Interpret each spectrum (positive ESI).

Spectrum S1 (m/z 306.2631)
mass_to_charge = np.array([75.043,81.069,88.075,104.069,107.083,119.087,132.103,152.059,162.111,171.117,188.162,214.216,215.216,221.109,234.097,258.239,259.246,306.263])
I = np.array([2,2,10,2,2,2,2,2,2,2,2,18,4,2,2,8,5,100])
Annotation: Best ion formula, uncertain: C16H36NO4+. Estimated probability 0.78. It comes off at 200 s.
Fragment ions: 306.263: C16H36NO4+ (precursor); 214.216: C13H28NO+ loss of C3H8O3; 162.111: C7H16NO3+; 88.075: C4H10NO+; 81.069: C6H9+; 75.043: C3H7O2+

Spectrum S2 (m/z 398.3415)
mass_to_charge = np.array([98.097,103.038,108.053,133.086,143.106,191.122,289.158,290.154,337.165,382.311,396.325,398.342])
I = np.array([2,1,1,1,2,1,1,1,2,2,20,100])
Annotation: The ion is C27H44NO+. Another ion of the same compound would help confirm this. It comes off at 203 s.

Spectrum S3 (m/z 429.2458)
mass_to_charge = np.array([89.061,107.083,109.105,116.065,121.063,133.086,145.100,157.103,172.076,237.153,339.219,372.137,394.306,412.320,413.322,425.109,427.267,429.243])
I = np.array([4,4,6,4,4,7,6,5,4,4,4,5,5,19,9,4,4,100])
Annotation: Small ions: 145.100 C11H13+. It comes off at 207 s.

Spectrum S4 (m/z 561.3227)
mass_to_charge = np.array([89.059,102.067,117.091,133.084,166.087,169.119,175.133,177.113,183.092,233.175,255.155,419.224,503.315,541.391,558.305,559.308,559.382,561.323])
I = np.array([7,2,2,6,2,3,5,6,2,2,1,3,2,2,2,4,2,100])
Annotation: Small ions: 117.091 C6H13O2+, 89.059 C4H9O2+. Commonly read as 89.059 (polyethylene glycol unit), though other structures fit. It comes off at 210 s.

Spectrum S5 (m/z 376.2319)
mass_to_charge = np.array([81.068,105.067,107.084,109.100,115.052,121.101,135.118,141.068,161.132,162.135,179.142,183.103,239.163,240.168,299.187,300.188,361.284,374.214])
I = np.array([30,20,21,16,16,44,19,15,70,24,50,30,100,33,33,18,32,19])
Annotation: The ion is C18H34NO7+. This scan alone may not settle the call. It comes off at 211 s.

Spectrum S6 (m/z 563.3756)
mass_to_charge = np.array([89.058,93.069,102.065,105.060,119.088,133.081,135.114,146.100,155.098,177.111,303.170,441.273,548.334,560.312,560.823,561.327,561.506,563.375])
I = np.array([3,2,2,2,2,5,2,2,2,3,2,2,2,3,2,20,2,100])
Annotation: Small ions: 102.065 C3H8N3O+, 93.069 C7H9+. It comes off at 212 s.

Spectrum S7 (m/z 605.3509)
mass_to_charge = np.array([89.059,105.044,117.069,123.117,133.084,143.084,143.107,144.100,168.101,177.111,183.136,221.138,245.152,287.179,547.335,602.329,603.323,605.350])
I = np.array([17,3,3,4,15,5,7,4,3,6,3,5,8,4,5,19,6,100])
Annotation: Small ions: 143.107 C8H15O2+, 123.117 C9H15+, 117.069 C9H9+, 105.044 C6H5N2+, 89.059 C4H9O2+. Commonly read as 89.059 (polyethylene glycol unit), though other structures fit. It comes off at 213 s.

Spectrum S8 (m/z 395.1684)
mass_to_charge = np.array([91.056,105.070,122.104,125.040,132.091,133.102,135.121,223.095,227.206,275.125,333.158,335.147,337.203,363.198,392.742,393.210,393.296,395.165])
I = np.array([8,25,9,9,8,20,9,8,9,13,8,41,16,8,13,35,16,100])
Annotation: The ion is C18H28NaO8+. This scan alone may not settle the call. It comes off at 214 s.

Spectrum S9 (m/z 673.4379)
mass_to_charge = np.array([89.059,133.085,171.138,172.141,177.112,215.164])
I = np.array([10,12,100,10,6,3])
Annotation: [M+H]+ of C32H64O14; best candidate, uncertain: CCCCCCCC(=O)OCCOCCOCCOCCOCCOCCOCCOCCOCCOCCOCCOCCO. Class: Fatty Acyls. Estimated probability 0.69. It comes off at 230 s.
Fragment ions: 177.112: C8H17O4+; 171.138: C10H19O2+; 133.085: C6H13O3+; 89.059: C4H9O2+
Possible structures for C32H64O14 [M+H]+ (probability): CCCCCCCC(=O)OCCOCCOCCOCCOCCOCCOCCOCCOCCOCCOCCOCCO: 69%; CCCCC(CC)C(=O)OCCOCCOCCOCCOCCOCCOCCOCCOCCOCCOCCOCCO: 8%; something else: 23%

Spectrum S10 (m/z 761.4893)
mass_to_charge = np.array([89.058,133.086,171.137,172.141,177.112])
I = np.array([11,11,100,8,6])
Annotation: [M+H]+ of C36H72O16; best candidate, uncertain: CCCCCCCC(=O)OCCOCCOCCOCCOCCOCCOCCOCCOCCOCCOCCOCCOCCOCCO. Class: Fatty Acyls. Estimated probability 0.70. It comes off at 233 s.
Fragment ions: 171.137: C10H19O2+; 133.086: C6H13O3+; 89.058: C4H9O2+
Possible structures for C36H72O16 [M+H]+ (probability): CCCCCCCC(=O)OCCOCCOCCOCCOCCOCCOCCOCCOCCOCCOCCOCCOCCOCCO: 70%; CCCCC(CC)C(=O)OCCOCCOCCOCCOCCOCCOCCOCCOCCOCCOCCOCCOCCOCCO: 6%; something else: 24%

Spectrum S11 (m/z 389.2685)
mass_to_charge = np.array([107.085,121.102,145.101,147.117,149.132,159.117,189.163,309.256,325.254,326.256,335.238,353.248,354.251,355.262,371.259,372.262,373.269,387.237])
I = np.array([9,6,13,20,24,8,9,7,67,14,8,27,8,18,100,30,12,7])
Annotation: The ion is C24H37O4+. This scan alone may not settle the call. It comes off at 234 s.

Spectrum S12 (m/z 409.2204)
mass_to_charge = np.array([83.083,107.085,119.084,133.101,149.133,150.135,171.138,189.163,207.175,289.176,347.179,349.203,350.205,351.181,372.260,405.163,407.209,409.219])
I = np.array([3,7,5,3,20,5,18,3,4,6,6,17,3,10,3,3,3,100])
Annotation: Small ions: 171.138 C10H19O2+, 133.101 C10H13+, 107.085 C8H11+. It comes off at 236 s.

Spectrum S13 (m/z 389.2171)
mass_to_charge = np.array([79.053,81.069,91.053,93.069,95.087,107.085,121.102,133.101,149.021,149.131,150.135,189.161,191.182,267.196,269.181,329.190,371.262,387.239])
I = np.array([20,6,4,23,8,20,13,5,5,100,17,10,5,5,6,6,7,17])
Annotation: Likely formula C19H32O8 ([M+H]+, ion C19H33O8+). Another ion of the same compound would help confirm this. Estimated probability 0.84. It comes off at 240 s.
Fragment ions: 149.131: C11H17+; 133.101: C10H13+; 107.085: C8H11+; 93.069: C7H9+; 81.069: C6H9+; 79.053: C6H7+

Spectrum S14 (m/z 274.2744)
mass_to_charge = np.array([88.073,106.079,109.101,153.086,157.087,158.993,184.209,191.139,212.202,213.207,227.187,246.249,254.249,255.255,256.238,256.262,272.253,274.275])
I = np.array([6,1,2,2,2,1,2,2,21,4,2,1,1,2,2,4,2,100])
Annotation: Losses from the precursor: H2O to 256.262. It comes off at 241 s.

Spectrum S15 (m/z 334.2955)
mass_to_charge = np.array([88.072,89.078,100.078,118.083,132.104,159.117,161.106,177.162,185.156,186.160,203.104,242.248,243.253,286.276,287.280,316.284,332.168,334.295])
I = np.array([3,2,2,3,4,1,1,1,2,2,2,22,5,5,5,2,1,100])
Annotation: Best ion formula, uncertain: C18H40NO4+. Estimated probability 0.59. It comes off at 242 s.
Fragment ions: 334.295: C18H40NO4+ (precursor); 316.284: C18H38NO3+ loss of H2O; 242.248: C15H32NO+ loss of C3H8O3; 177.162: C13H21+; 159.117: C12H15+

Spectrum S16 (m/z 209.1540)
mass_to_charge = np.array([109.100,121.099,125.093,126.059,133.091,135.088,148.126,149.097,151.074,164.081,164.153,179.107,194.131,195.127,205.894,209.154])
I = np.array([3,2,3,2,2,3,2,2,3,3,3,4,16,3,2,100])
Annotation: The ion is C13H21O2+. This scan alone may not settle the call. It comes off at 245 s.

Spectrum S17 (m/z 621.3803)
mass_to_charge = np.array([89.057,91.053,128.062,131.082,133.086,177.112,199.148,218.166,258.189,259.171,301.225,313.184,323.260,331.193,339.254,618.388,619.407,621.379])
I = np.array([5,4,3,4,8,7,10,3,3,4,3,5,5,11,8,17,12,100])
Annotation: Small ions: 91.053 C7H7+. Commonly read as 91.053 (benzyl or tropylium), though other structures fit. It comes off at 247 s.

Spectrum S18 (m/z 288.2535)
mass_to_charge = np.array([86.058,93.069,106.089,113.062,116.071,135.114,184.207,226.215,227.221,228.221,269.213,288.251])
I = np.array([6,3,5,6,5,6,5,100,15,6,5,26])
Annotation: Likely formula C16H33NO3 ([M+H]+, ion C16H34NO3+). This scan alone may not settle the call. Estimated probability 0.73. It comes off at 249 s.
Fragment ions: 288.251: C16H34NO3+ (precursor); 226.215: C14H28NO+ loss of C2H6O2; 116.071: C5H10NO2+
Possible structures for C16H33NO3 [M+H]+ (probability): Lauryl diethanolamide, CCCCCCCCCCCC(=O)N(CCO)CCO: 28%; something else: 72%

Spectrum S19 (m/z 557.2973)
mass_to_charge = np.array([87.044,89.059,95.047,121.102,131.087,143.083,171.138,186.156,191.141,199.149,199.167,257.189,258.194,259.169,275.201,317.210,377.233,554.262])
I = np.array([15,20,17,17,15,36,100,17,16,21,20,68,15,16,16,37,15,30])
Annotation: Losses from the precursor: C6H12O6 to 377.233. Small ions: 171.138 C10H19O2+, 89.059 C4H9O2+, 87.044 C4H7O2+. Commonly read as 89.059 (polyethylene glycol unit), though other structures fit. It comes off at 249 s.

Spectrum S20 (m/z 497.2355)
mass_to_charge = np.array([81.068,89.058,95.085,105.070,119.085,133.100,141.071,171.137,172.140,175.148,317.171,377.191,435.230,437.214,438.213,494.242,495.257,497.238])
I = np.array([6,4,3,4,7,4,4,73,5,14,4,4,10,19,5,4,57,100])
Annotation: Losses from the precursor: C2H4O2 to 437.214. Small ions: 133.100 C10H13+, 119.085 C9H11+, 105.070 C8H9+. It comes off at 252 s.

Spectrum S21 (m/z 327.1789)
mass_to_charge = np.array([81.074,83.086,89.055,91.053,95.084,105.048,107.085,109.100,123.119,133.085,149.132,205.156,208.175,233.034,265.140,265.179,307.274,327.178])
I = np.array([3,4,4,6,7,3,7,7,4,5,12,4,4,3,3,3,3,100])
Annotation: Small ions: 149.132 C11H17+, 133.085 C6H13O3+, 109.100 C8H13+, 107.085 C8H11+, 95.084 C7H11+, 91.053 C7H7+. Commonly read as 133.085 (polyethylene glycol unit), 91.053 (benzyl or tropylium), though other structures fit. Formula candidates: C17H27O6+ (44% of fragment height). It comes off at 254 s.

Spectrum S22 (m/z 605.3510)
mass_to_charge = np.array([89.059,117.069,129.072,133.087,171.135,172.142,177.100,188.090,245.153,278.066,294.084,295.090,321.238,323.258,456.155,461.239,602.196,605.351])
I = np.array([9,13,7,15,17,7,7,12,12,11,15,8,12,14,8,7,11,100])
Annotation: Small ions: 117.069 C9H9+, 89.059 C4H9O2+. Commonly read as 89.059 (polyethylene glycol unit), though other structures fit. It comes off at 256 s.

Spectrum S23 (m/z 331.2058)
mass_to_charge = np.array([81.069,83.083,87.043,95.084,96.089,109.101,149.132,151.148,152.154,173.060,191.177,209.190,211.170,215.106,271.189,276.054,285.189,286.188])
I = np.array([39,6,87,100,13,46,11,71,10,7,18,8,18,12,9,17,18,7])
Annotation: Best ion formula, uncertain: C16H31N2O3S+. This spectrum alone may not be enough to confirm it. Estimated probability 0.68. It comes off at 259 s.
Fragment ions: 209.190: C14H25O+; 151.148: C11H19+; 149.132: C11H17+; 109.101: C8H13+; 95.084: C7H11+; 87.043: C4H7O2+; 81.069: C6H9+

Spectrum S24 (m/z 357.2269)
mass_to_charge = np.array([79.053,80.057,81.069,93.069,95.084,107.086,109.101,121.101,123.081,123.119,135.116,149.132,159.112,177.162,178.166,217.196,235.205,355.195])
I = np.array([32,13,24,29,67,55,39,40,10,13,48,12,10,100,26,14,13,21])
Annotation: Likely formula C19H32O6 ([M+H]+, ion C19H33O6+). Estimated probability 0.93. It comes off at 271 s.
Fragment ions: 235.205: C16H27O+; 149.132: C11H17+; 135.116: C10H15+; 123.081: C8H11O+; 121.101: C9H13+; 109.101: C8H13+; 107.086: C8H11+; 95.084: C7H11+; 93.069: C7H9+; 81.069: C6H9+; 79.053: C6H7+

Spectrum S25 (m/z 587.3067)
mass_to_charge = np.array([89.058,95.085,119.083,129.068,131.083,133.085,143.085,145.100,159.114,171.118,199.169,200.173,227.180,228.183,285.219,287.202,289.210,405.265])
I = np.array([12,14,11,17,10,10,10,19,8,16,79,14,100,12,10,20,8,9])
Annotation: Small ions: 145.100 C11H13+, 143.085 C11H11+, 95.085 C7H11+. It comes off at 271 s.

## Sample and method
Species: Homo sapiens
MS platform: maXis
Preparation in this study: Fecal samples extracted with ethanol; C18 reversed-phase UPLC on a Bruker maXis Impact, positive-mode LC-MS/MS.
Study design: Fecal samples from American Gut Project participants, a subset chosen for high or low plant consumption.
Sample: method: C18 RP-UPLC, Bruker maXis Impact, positive mode; material: feces; extract: ethanol
Dataset: AGP high/low plant consumption subset
